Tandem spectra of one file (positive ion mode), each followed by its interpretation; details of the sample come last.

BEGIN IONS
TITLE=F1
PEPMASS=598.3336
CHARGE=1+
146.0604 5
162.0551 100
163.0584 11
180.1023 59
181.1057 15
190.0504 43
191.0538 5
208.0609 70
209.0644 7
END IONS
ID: Formula candidates: C29H48N3O10+, score 0.26. Eluted at 271 s.

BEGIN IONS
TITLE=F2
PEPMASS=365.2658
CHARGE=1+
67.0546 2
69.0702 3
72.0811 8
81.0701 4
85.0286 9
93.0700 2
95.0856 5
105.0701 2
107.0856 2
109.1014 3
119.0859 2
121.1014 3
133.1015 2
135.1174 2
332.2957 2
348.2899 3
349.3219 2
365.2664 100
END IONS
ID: Small ions: 135.1174 C10H15+, 133.1015 C10H13+, 119.0859 C9H11+, 109.1014 C8H13+, 107.0856 C8H11+, 105.0701 C8H9+, 95.0856 C7H11+, 93.0700 C7H9+, 85.0286 C4H5O2+, 81.0701 C6H9+, 72.0811 C4H10N+, 69.0702 C5H9+, 67.0546 C5H7+. Eluted at 275 s.

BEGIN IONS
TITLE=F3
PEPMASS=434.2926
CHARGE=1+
60.0812 29 C3H10N+
67.0546 28 C5H7+
79.0545 34 C6H7+
81.0701 25 C6H9+
85.0286 25 C4H5O2+
91.0543 22 C7H7+
93.0700 25 C7H9+
95.0856 37 C7H11+
105.0701 22 C8H9+
107.0857 19 C8H11+
109.1015 20 C8H13+
119.0859 18 C9H11+
121.1016 21
131.0860 18 C10H11+
133.1017 23 C10H13+
137.0464 49
147.1172 17 C11H15+
434.2903 100 precursor
END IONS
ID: Composition C25H40NO5+; not identified further. Estimated probability 1.00. Eluted at 280 s.

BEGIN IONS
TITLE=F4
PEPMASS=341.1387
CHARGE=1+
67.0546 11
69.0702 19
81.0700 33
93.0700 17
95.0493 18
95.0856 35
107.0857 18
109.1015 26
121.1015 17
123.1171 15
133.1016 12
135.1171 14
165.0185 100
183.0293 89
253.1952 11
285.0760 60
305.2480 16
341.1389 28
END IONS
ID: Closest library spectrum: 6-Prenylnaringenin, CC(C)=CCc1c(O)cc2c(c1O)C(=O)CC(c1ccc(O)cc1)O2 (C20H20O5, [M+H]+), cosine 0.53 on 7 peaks; too weak to name it. Formula candidates: C20H21O5+, score 0.89. If C20H21O5+: assigned ions: 285.0760 C16H13O5+, 183.0293 C8H7O5+, 165.0185 C8H5O4+, 135.1171 C10H15+, 133.1016 C10H13+, 123.1171 C9H15+, 109.1015 C8H13+, 107.0857 C8H11+, 95.0856 C7H11+, 95.0493 C6H7O+, 93.0700 C7H9+, 81.0700 C6H9+, 69.0702 C5H9+, 67.0546 C5H7+. Precursor loses C4H8 to 285.0760. Eluted at 280 s.

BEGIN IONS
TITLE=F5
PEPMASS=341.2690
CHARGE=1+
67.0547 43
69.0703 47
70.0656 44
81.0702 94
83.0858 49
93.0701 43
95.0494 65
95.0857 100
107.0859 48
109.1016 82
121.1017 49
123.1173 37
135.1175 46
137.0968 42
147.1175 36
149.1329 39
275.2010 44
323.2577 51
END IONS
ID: Small ions: 149.1329 C11H17+, 137.0968 C9H13O+, 135.1175 C10H15+, 123.1173 C9H15+, 109.1016 C8H13+, 107.0859 C8H11+, 95.0857 C7H11+, 95.0494 C6H7O+, 93.0701 C7H9+, 83.0858 C6H11+, 81.0702 C6H9+, 70.0656 C4H8N+, 69.0703 C5H9+, 67.0547 C5H7+. Commonly read as 70.0656 (proline immonium), though other structures fit. Eluted at 285 s.

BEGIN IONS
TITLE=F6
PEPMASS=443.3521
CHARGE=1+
81.0701 42 C6H9+
85.0285 96 C4H5O2+
95.0856 100 C7H11+
107.0857 57 C8H11+
109.1014 60 C8H13+
119.0858 46 C9H11+
121.1015 75
133.1016 60 C10H13+
135.1172 40 C10H15+
147.1172 41 C11H15+
149.1327 55 C11H17+
159.1169 31 C12H15+
175.1485 37 C13H19+
177.1641 80 C13H21+
189.1643 51 C14H21+
203.1799 31 C15H23+
425.3416 49 C29H45O2+
443.3521 29 precursor
END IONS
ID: Likely formula C29H46O3 ([M+H]+, ion C29H47O3+). Estimated probability 0.79. Eluted at 293 s.

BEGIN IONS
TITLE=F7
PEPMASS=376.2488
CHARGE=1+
67.0546 18 C5H7+
69.0703 25 C5H9+
81.0701 38 C6H9+
93.0700 19 C7H9+
95.0856 37 C7H11+
107.0857 24 C8H11+
109.1014 30 C8H13+
121.1015 24
133.1017 18 C10H13+
135.1173 30 C10H15+
147.1173 21 C11H15+
149.1328 18 C11H17+
161.1326 20 C12H17+
252.1233 100 C13H18NO4+
275.2008 20 C18H27O2+
308.1859 21 C17H26NO4+
357.2791 50
358.2824 27
END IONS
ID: Composition C22H34NO4+; not identified further. A better scan would help confirm this. Estimated probability 0.95. Eluted at 294 s.

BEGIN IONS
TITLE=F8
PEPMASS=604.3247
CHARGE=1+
81.0701 4
95.0856 4 C7H11+
109.1015 3
214.0480 100 C10H9NNaO3+
215.0514 12
413.2666 18 C24H38NaO4+
414.2696 5
604.3247 17 precursor
END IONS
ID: Likely formula C34H47NO7 ([M+Na]+, ion C34H47NNaO7+). Likely class: Steroids and steroid derivatives. This ion alone may not settle the call. Estimated probability 0.90. Eluted at 301 s.

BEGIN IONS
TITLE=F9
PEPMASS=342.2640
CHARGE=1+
67.0546 27 C5H7+
69.0702 32 C5H9+
81.0701 41 C6H9+
93.0700 24 C7H9+
95.0856 39 C7H11+
97.1013 37 C7H13+
107.0858 61 C8H11+
109.1015 25 C8H13+
111.0807 23 C7H11O+
121.1015 27
125.0965 60 C8H13O+
133.1017 23 C10H13+
135.1173 25 C10H15+
137.0602 56 C8H9O2+
203.1286 45 C10H19O4+
275.2007 41 C18H27O2+
277.1801 100
295.1907 26
END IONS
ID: Likely formula C19H32O4 ([M+NH4]+, ion C19H36NO4+). Estimated probability 0.83. Eluted at 302 s.

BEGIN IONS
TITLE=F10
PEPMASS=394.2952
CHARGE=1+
67.0547 16 C5H7+
69.0703 16 C5H9+
70.0655 100 C4H8N+
81.0702 27 C6H9+
86.0966 16 C5H12N+
91.0544 17 C7H7+
93.0701 25 C7H9+
95.0857 30 C7H11+
105.0702 17 C8H9+
107.0858 19 C8H11+
109.1016 18 C8H13+
119.0860 22 C9H11+
121.1017 16
131.0861 18 C10H11+
133.1017 18 C10H13+
145.1017 17 C11H13+
335.1673 24
353.1780 19
END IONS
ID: Ion formula probably C23H40NO4+. Estimated probability 0.80. Eluted at 318 s.

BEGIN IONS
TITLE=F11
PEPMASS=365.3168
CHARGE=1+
57.0704 6 C4H9+
69.0703 5 C5H9+
70.0655 100 C4H8N+
71.0859 11 C5H11+
81.0702 7 C6H9+
86.0603 8 C4H8NO+
88.1123 15 C5H14N+
89.0599 17
95.0857 7 C7H11+
97.1014 8 C7H13+
107.0858 5 C8H11+
109.1016 6 C8H13+
125.0966 9 C8H13O+
133.0865 6
334.2381 8
348.2539 6
349.2950 5
365.3175 30 precursor
END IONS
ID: Tentatively the lipid NAE 18:2 (C20H37NO2, [M+CH3CN+H]+). This ion alone may not settle the call. Estimated probability 0.52. Eluted at 321 s.

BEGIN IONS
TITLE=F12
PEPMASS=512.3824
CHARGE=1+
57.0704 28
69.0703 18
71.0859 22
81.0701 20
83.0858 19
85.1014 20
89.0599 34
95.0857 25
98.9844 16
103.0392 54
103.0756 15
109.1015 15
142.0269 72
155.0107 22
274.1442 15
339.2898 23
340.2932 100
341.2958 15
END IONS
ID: Small ions: 109.1015 C8H13+, 103.0756 C5H11O2+, 103.0392 C4H7O3+, 95.0857 C7H11+, 89.0599 C4H9O2+, 85.1014 C6H13+, 83.0858 C6H11+, 81.0701 C6H9+, 71.0859 C5H11+, 69.0703 C5H9+, 57.0704 C4H9+. Commonly read as 89.0599 (polyethylene glycol unit), though other structures fit. Eluted at 321 s.

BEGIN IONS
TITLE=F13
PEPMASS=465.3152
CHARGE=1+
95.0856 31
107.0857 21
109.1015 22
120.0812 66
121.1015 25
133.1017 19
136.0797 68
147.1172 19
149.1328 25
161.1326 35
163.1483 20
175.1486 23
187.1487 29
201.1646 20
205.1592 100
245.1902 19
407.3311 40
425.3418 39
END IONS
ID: Formula candidates: C26H45N2O3S+, score 0.89. The first would be C26H44N2O3S as [M+H]+. If C26H45N2O3S+: fragments: 245.1902 C17H25O+, 205.1592 C14H21O+, 201.1646 C15H21+, 187.1487 C14H19+, 175.1486 C13H19+, 163.1483 C12H19+, 161.1326 C12H17+, 149.1328 C11H17+, 147.1172 C11H15+, 136.0797 C5H14NOS+, 133.1017 C10H13+, 120.0812 C8H10N+, 109.1015 C8H13+, 107.0857 C8H11+, 95.0856 C7H11+. Eluted at 322 s.

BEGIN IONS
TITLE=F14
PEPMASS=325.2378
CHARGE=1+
55.0184 26 C3H3O+
55.0548 22 C4H7+
62.0605 100
67.0546 30 C5H7+
69.0703 26 C5H9+
81.0701 42 C6H9+
83.0858 21 C6H11+
93.0701 23 C7H9+
95.0857 40 C7H11+
97.1014 23 C7H13+
107.0858 20 C8H11+
109.1015 23 C8H13+
121.1016 29
125.0966 67 C8H13O+
135.1173 27 C10H15+
151.1121 19 C10H15O+
275.2009 18 C18H27O2+
277.2166 30 C18H29O2+
END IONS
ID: Likely formula C19H32O4 ([M+H]+, ion C19H33O4+). Estimated probability 0.82. Eluted at 328 s.

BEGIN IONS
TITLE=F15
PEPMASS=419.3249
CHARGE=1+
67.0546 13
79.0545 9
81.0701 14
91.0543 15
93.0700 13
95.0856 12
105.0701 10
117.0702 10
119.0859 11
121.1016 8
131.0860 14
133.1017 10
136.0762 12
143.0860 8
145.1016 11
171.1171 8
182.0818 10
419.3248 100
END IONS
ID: Small ions: 171.1171 C13H15+, 145.1016 C11H13+, 143.0860 C11H11+, 136.0762 C8H10NO+, 133.1017 C10H13+, 131.0860 C10H11+, 119.0859 C9H11+, 117.0702 C9H9+, 105.0701 C8H9+, 95.0856 C7H11+, 93.0700 C7H9+, 91.0543 C7H7+, 81.0701 C6H9+, 79.0545 C6H7+, 67.0546 C5H7+. Commonly read as 136.0762 (tyrosine immonium), 91.0543 (benzyl or tropylium), though other structures fit. Eluted at 329 s.

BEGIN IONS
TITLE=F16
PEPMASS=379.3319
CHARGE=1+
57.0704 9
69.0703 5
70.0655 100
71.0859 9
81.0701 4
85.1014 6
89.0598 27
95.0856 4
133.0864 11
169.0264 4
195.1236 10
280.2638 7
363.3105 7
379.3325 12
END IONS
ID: Small ions: 133.0864 C6H13O3+, 89.0598 C4H9O2+, 85.1014 C6H13+, 71.0859 C5H11+, 70.0655 C4H8N+, 69.0703 C5H9+, 57.0704 C4H9+. Commonly read as 89.0598 (polyethylene glycol unit), 70.0655 (proline immonium), though other structures fit. Eluted at 329 s.

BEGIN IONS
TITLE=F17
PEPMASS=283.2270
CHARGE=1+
57.0704 25 C4H9+
67.0546 28 C5H7+
69.0703 39 C5H9+
71.0859 26 C5H11+
81.0701 48 C6H9+
83.0857 24 C6H11+
93.0700 25 C7H9+
95.0857 51 C7H11+
97.1014 20 C7H13+
107.0858 33 C8H11+
109.1015 41 C8H13+
121.1016 56
123.1172 24 C9H15+
125.0966 20 C8H13O+
135.1173 49 C10H15+
205.1956 49 C15H25+
242.2482 100
251.2009 21 C16H27O2+
END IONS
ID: Composition C17H31O3+; not identified further. Estimated probability 0.99. Eluted at 329 s.

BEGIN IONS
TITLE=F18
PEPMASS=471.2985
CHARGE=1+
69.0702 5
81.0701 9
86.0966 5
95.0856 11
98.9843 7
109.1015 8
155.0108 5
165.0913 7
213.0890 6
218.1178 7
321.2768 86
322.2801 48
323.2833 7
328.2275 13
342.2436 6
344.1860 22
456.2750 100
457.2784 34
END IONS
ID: Small ions: 109.1015 C8H13+, 95.0856 C7H11+, 86.0966 C5H12N+, 81.0701 C6H9+, 69.0702 C5H9+. Eluted at 334 s.

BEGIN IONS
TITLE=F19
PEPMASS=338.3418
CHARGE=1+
58.0292 42 C2H4NO+
67.0546 50 C5H7+
69.0702 32 C5H9+
70.0655 86 C4H8N+
81.0701 47 C6H9+
82.0653 32 C5H8N+
84.0446 29 C4H6NO+
93.0700 44 C7H9+
95.0856 35 C7H11+
96.0809 26 C6H10N+
109.1015 42 C8H13+
126.1282 100 C8H16N+
154.1229 31 C9H16NO+
166.1593 89 C11H20N+
180.1387 29
198.1497 94
220.1698 37
238.1804 92
END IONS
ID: Likely formula C22H43NO ([M+H]+, ion C22H44NO+). Estimated probability 0.76. Eluted at 338 s.

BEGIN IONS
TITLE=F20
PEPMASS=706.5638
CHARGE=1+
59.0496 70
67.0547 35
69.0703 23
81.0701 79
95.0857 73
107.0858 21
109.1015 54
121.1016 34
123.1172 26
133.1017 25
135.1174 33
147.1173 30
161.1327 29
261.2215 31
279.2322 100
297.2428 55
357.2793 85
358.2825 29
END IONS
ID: Formula candidates: C42H76NO7+, score 0.35. Small ions: 161.1327 C12H17+, 147.1173 C11H15+, 135.1174 C10H15+, 133.1017 C10H13+, 123.1172 C9H15+, 109.1015 C8H13+, 107.0858 C8H11+, 95.0857 C7H11+, 81.0701 C6H9+, 69.0703 C5H9+, 67.0547 C5H7+, 59.0496 C3H7O+. Eluted at 351 s.

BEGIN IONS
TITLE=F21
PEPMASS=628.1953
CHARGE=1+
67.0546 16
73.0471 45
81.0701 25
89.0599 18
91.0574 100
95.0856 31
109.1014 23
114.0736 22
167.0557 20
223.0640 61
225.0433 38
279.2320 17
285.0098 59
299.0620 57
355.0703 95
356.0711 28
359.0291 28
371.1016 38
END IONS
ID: Likely siloxane background ion. Estimated probability 0.95. Eluted at 351 s.

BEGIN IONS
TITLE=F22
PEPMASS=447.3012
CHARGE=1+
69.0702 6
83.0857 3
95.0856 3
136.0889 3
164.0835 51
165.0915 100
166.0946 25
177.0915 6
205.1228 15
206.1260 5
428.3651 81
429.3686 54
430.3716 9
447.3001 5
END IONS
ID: Small ions: 165.0915 C10H13O2+, 69.0702 C5H9+. Eluted at 353 s.

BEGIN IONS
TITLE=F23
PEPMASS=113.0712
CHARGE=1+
54.0344 11 C3H4N+
58.0656 7 C3H8N+
68.0499 9 C4H6N+
70.0655 19 C4H8N+
71.0294 16
71.0607 6 C3H7N2+
72.0447 10 C3H6NO+
72.0811 10
83.0606 100 C4H7N2+
83.0857 6
86.0602 23 C4H8NO+
86.0714 23
95.0605 13 C5H7N2+
96.0445 13 C5H6NO+
96.0809 12
97.0761 6
104.0820 8
113.0712 21 precursor
END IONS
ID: Likely formula C5H8N2O ([M+H]+, ion C5H9N2O+). Estimated probability 0.74. Eluted at 355 s.

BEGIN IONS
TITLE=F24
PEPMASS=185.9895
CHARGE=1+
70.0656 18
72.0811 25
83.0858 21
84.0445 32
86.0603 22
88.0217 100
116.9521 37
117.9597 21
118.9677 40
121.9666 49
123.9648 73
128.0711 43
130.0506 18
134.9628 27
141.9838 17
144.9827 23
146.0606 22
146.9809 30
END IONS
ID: Unknown. Eluted at 358 s.

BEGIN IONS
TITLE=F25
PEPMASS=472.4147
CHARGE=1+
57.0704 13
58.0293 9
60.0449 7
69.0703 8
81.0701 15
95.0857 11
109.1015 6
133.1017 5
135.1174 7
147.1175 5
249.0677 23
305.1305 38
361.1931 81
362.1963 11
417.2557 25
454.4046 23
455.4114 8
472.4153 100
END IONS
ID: Ion formula probably C31H54NO2+. A better scan would help confirm this. Eluted at 359 s.

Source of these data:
Organism or sample type: Mus musculus
Instrument: Q-Exactive
Material: feces
Dataset: assorted dataset
